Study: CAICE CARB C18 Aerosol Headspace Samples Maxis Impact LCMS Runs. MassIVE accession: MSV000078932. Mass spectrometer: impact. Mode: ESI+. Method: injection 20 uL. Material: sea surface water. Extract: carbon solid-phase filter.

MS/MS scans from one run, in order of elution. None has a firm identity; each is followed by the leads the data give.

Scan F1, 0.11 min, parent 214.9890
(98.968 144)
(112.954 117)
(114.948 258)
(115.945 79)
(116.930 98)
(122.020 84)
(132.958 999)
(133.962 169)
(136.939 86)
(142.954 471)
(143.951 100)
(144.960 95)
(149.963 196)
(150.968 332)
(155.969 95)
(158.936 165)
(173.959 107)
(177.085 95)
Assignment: Reads as inorganic or metal-containing ion. This scan alone may not settle the call. Estimated probability 0.78.

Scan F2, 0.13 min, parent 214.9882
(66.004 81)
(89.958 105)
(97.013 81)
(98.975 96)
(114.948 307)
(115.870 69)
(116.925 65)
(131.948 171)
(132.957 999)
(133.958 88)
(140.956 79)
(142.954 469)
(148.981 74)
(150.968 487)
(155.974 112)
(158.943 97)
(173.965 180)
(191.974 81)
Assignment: Reads as inorganic or metal-containing ion. Estimated probability 0.80.

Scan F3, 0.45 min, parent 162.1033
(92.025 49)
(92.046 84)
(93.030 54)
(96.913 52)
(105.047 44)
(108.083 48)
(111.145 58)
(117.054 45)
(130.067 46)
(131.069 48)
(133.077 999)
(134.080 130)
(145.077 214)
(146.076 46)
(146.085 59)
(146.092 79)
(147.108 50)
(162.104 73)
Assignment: [M+H]+ of C9H11N3; best candidate, uncertain: 2-(1H-benzimidazol-2-yl)ethanamine, NCCc1nc2ccccc2[nH]1. This scan alone may not settle the call. Estimated probability 0.60.
Candidates for C9H11N3 [M+H]+, with the chance of each: 2-(1H-benzimidazol-2-yl)ethanamine, NCCc1nc2ccccc2[nH]1 0.60; other 0.40
Peaks: m/z 92.025 C4H2N3+; m/z 133.077 C8H9N2+; m/z 145.077 C9H9N2+; m/z 162.104 precursor

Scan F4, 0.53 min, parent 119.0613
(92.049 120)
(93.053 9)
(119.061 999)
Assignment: Likely formula C7H6N2 ([M+H]+, ion C7H7N2+). This scan alone may not settle the call. Estimated probability 0.86.
Peaks: m/z 92.049 C6H6N+; m/z 119.061 precursor

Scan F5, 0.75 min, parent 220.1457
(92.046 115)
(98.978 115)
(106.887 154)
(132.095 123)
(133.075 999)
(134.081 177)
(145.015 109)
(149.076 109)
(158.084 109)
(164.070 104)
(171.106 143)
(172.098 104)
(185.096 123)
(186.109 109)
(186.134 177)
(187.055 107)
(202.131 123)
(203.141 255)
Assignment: Best ion formula, uncertain: C12H18N3O+. This scan alone may not settle the call.

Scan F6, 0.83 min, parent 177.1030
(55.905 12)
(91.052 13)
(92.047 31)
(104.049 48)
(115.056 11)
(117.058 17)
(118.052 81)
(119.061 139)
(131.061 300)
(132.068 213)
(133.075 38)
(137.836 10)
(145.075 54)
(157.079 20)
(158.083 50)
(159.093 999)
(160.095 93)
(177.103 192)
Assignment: Likely formula C10H12N2O ([M+H]+, ion C10H13N2O+). This scan alone may not settle the call. Estimated probability 0.76.
Candidates for C10H12N2O [M+H]+, with the chance of each: 3-(1H-benzimidazol-2-yl)propan-1-ol, OCCCc1nc2ccccc2[nH]1 0.32; other 0.68
Peaks: m/z 104.049 C7H6N+; m/z 119.061 C7H7N2+; m/z 131.061 C8H7N2+; m/z 145.075 C9H9N2+; m/z 159.093 C10H11N2+; m/z 177.103 precursor

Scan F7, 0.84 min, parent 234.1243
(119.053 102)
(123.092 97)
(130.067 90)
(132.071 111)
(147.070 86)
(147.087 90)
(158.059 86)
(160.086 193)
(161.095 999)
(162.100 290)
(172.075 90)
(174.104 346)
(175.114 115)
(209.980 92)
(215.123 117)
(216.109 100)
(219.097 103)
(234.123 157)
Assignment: Best ion formula, uncertain: C12H16N3O2+. Estimated probability 0.57.
Candidates for C12H15N3O2 [M+H]+, with the chance of each: Cc1cc2nc(C)c(CCC(=O)O)c(C)n2n1 0.15; other 0.85
Peaks: m/z 123.092 C7H11N2+; m/z 130.067 C9H8N+; m/z 158.059 C10H8NO+; m/z 160.086 C9H10N3+; m/z 172.075 C11H10NO+; m/z 234.123 precursor

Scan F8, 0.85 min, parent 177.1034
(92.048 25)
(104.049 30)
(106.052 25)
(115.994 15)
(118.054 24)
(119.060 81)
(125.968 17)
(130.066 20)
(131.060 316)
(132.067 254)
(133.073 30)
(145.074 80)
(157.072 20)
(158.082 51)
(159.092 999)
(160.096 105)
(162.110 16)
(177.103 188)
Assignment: Best ion formula, uncertain: C10H13N2O+. This scan alone may not settle the call. Estimated probability 0.55.
Candidates for C10H12N2O [M+H]+, with the chance of each: 3-(1H-benzimidazol-2-yl)propan-1-ol, OCCCc1nc2ccccc2[nH]1 0.20; other 0.80
Peaks: m/z 119.060 C7H7N2+; m/z 131.060 C8H7N2+; m/z 145.074 C9H9N2+; m/z 159.092 C10H11N2+; m/z 177.103 precursor

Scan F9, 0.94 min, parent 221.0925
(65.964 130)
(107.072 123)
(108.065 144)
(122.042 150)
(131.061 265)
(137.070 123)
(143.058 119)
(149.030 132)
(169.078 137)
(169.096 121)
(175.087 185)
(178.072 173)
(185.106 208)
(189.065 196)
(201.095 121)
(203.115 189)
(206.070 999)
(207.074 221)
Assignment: Ranked ion formulas (unconfirmed): C11H13N2O3+ (score 0.74, explains 63%). If right, neutral C11H12N2O3, [M+H]+. Assuming C11H13N2O3+: fragment formulas: 189.065 C10H9N2O2+, 175.087 C10H11N2O+, 137.070 C7H9N2O+, 131.061 C8H7N2+. Mass differences fit CH2O2 to 175.087.

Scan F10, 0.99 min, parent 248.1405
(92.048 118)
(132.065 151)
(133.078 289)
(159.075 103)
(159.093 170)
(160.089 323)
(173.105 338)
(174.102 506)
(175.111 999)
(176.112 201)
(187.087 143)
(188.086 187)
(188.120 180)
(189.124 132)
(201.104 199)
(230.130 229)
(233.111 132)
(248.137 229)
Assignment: Mass differences fit H2O to 230.130, C2H4O2 to 188.120.

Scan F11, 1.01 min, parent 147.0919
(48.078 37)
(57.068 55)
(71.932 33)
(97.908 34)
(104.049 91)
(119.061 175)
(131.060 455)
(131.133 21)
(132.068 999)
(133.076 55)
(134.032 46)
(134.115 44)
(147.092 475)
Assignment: [M+H]+ of C9H10N2; best candidate, uncertain: 2-Ethylbenzimidazole, CCc1nc2ccccc2[nH]1. Estimated probability 0.63.
Candidates for C9H10N2 [M+H]+, with the chance of each: 2-Ethylbenzimidazole, CCc1nc2ccccc2[nH]1 0.63; other 0.37
Peaks: m/z 104.049 C7H6N+; m/z 119.061 C7H7N2+; m/z 131.060 C8H7N2+; m/z 133.076 C8H9N2+; m/z 147.092 precursor

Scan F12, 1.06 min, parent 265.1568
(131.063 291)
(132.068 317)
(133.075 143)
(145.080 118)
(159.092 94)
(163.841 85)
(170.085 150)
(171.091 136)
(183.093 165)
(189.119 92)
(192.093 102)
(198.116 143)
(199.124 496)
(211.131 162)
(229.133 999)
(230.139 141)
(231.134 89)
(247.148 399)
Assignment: Ranked ion formulas (unconfirmed): C12H26O4P+ (score 0.57, explains 67%). If right, neutral C12H25O4P, [M+H]+. Mass differences fit H2O to 247.148.

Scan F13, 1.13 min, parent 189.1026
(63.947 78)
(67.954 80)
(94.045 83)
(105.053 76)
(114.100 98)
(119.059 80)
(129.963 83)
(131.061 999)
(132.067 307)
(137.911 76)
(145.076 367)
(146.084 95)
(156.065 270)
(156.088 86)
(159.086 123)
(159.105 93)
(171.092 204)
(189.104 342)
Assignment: [M+H]+ of C11H12N2O; best candidate, uncertain: 4-(1H-benzimidazol-2-yl)butan-2-one, CC(=O)CCc1nc2ccccc2[nH]1. Class: Benzimidazoles. Estimated probability 0.57.
Candidates for C11H12N2O [M+H]+, with the chance of each: 4-(1H-benzimidazol-2-yl)butan-2-one, CC(=O)CCc1nc2ccccc2[nH]1 0.57; 3-methyl-3,4-dihydro-1H-[1,4]oxazino[4,3-a]benzimidazole, CC1Cn2c(nc3ccccc32)CO1 0.03; other 0.40
Peaks: m/z 119.059 C7H7N2+; m/z 131.061 C8H7N2+; m/z 145.076 C9H9N2+; m/z 171.092 C11H11N2+; m/z 189.104 precursor

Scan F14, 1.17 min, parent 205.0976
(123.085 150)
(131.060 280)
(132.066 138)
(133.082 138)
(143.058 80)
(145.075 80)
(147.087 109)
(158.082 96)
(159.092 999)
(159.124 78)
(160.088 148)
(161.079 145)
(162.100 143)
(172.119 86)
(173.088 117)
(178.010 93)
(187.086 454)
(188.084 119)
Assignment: Likely formula C11H12N2O2 ([M+H]+, ion C11H13N2O2+). This scan alone may not settle the call. Estimated probability 0.72.
Candidates for C11H12N2O2 [M+H]+, with the chance of each: 4-(1H-benzimidazol-2-yl)butanoic acid, O=C(O)CCCc1nc2ccccc2[nH]1 0.18; 4-(1H-pyrrolo[3,2-c]pyridin-4-yl)butanoic acid, O=C(O)CCCc1nccc2[nH]ccc12 0.03; other 0.79
Peaks: m/z 131.060 C8H7N2+; m/z 145.075 C9H9N2+; m/z 159.092 C10H11N2+; m/z 187.086 C11H11N2O+

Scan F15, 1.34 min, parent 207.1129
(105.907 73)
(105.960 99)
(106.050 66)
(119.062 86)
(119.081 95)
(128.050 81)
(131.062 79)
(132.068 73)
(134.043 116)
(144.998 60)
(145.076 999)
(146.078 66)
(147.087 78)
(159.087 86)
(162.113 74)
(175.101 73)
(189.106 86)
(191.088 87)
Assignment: Best ion formula, uncertain: C11H15N2O2+. Estimated probability 0.64.
Peaks: m/z 119.062 C7H7N2+; m/z 119.081 C4H11N2O2+; m/z 128.050 C9H6N+; m/z 131.062 C8H7N2+; m/z 145.076 C9H9N2+

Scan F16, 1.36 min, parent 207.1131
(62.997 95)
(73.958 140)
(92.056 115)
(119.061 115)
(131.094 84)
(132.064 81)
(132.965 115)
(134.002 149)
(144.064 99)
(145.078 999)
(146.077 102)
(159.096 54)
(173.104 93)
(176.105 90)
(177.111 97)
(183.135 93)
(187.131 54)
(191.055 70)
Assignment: Best ion formula, uncertain: C11H15N2O2+. This scan alone may not settle the call. Some main peaks are unassigned, so the spectrum may be mixed.

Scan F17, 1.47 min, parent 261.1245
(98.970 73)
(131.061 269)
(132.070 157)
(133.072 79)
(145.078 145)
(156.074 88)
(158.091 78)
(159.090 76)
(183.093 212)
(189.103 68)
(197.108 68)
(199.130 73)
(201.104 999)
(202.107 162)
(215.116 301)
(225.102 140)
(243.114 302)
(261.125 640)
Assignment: Best ion formula, uncertain: C14H17N2O3+. Estimated probability 0.60.
Peaks: m/z 131.061 C8H7N2+; m/z 159.090 C10H11N2+; m/z 183.093 C12H11N2+; m/z 189.103 C11H13N2O+; m/z 197.108 C13H13N2+; m/z 201.104 C12H13N2O+; m/z 215.116 C13H15N2O+; m/z 225.102 C14H13N2O+; m/z 243.114 C14H15N2O2+; m/z 261.125 precursor

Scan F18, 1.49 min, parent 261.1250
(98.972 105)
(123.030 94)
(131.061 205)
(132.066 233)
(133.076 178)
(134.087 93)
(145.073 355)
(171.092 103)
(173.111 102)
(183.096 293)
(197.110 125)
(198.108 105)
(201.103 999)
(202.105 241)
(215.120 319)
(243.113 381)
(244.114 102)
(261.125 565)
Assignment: Likely formula C14H16N2O3 ([M+H]+, ion C14H17N2O3+). This scan alone may not settle the call. Estimated probability 0.75.
Peaks: m/z 131.061 C8H7N2+; m/z 132.066 C5H10NO3+; m/z 133.076 C8H9N2+; m/z 171.092 C11H11N2+; m/z 201.103 C12H13N2O+; m/z 215.120 C13H15N2O+; m/z 243.113 C14H15N2O2+; m/z 261.125 precursor

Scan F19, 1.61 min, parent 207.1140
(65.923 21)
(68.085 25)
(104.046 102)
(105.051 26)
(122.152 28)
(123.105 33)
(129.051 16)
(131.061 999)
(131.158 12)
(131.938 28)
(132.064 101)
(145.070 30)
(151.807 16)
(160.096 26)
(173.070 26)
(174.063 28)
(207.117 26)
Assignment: Best ion formula, uncertain: C11H15N2O2+. This scan alone may not settle the call. Estimated probability 0.74.
Peaks: m/z 131.061 C8H7N2+

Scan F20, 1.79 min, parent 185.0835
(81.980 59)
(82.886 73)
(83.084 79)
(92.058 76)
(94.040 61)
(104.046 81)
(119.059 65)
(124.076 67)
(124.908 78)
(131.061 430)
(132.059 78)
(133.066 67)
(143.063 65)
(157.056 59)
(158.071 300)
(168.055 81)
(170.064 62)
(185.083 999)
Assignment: Likely formula C10H8N4 ([M+H]+, ion C10H9N4+). This scan alone may not settle the call. Estimated probability 0.76.
Candidates for C10H8N4 [M+H]+, with the chance of each: Glu-P-2, Nc1ccc2nc3ccccn3c2n1 0.32; N#Cc1cnn(-c2ccccc2)c1N 0.07; other 0.61
Peaks: m/z 94.040 C4H4N3+; m/z 119.059 C7H7N2+; m/z 131.061 C8H7N2+; m/z 158.071 C9H8N3+; m/z 168.055 C10H6N3+; m/z 185.083 precursor

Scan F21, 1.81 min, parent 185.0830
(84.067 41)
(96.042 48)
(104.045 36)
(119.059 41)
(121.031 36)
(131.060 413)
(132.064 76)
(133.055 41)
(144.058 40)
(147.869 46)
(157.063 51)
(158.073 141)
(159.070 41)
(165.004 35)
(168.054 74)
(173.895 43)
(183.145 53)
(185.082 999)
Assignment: Likely formula C10H8N4 ([M+H]+, ion C10H9N4+). This scan alone may not settle the call. Estimated probability 0.78.
Candidates for C10H8N4 [M+H]+, with the chance of each: Glu-P-2, Nc1ccc2nc3ccccn3c2n1 0.32; N#Cc1cnn(-c2ccccc2)c1N 0.07; other 0.61
Peaks: m/z 119.059 C7H7N2+; m/z 131.060 C8H7N2+; m/z 158.073 C9H8N3+; m/z 168.054 C10H6N3+; m/z 185.082 precursor

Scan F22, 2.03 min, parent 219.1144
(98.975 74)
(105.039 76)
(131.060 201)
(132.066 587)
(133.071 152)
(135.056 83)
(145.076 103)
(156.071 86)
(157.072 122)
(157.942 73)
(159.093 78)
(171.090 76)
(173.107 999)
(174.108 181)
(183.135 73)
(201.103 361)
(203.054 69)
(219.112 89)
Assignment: [M+H]+ of C12H14N2O2; best candidate, uncertain: 5-(1H-benzimidazol-2-yl)pentanoic acid, O=C(O)CCCCc1nc2ccccc2[nH]1. Class: Benzimidazoles. Estimated probability 0.51.
Candidates for C12H14N2O2 [M+H]+, with the chance of each: 5-(1H-benzimidazol-2-yl)pentanoic acid, O=C(O)CCCCc1nc2ccccc2[nH]1 0.51; 5-pyrazolo[1,5-a]pyridin-2-ylpentanoic acid, O=C(O)CCCCc1cc2ccccn2n1 0.03; other 0.46
Peaks: m/z 131.060 C8H7N2+; m/z 135.056 C7H7N2O+; m/z 145.076 C9H9N2+; m/z 159.093 C10H11N2+; m/z 171.090 C11H11N2+; m/z 173.107 C11H13N2+; m/z 201.103 C12H13N2O+; m/z 219.112 precursor

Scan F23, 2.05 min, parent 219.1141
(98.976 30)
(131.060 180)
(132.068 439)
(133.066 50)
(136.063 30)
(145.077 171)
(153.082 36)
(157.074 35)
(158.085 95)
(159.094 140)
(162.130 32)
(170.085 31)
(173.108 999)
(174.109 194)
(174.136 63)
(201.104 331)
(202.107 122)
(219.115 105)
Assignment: [M+H]+ of C12H14N2O2; best candidate, uncertain: 5-(1H-benzimidazol-2-yl)pentanoic acid, O=C(O)CCCCc1nc2ccccc2[nH]1. Estimated probability 0.53.
Candidates for C12H14N2O2 [M+H]+, with the chance of each: 5-(1H-benzimidazol-2-yl)pentanoic acid, O=C(O)CCCCc1nc2ccccc2[nH]1 0.53; 5-pyrazolo[1,5-a]pyridin-2-ylpentanoic acid, O=C(O)CCCCc1cc2ccccn2n1 0.03; other 0.44
Peaks: m/z 131.060 C8H7N2+; m/z 145.077 C9H9N2+; m/z 173.108 C11H13N2+; m/z 201.104 C12H13N2O+; m/z 219.115 precursor

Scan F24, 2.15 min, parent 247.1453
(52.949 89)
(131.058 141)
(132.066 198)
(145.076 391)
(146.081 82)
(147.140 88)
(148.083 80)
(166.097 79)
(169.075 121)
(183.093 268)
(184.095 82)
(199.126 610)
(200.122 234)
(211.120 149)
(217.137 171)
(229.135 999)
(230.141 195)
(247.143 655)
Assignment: Best ion formula, uncertain: C14H19N2O2+. This scan alone may not settle the call. Estimated probability 0.70.
Peaks: m/z 145.076 C9H9N2+; m/z 169.075 C11H9N2+; m/z 183.093 C12H11N2+; m/z 229.135 C14H17N2O+; m/z 247.143 precursor

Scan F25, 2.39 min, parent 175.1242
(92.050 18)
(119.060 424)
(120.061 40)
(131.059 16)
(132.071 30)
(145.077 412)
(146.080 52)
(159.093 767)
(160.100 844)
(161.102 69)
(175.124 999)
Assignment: Likely formula C11H14N2 ([M+H]+, ion C11H15N2+). Estimated probability 0.88.
Candidates for C11H14N2 [M+H]+, with the chance of each: 2-tert-butyl-1H-benzimidazole, CC(C)(C)c1nc2ccccc2[nH]1 0.20; other 0.80
Peaks: m/z 119.060 C7H7N2+; m/z 145.077 C9H9N2+; m/z 159.093 C10H11N2+; m/z 175.124 precursor
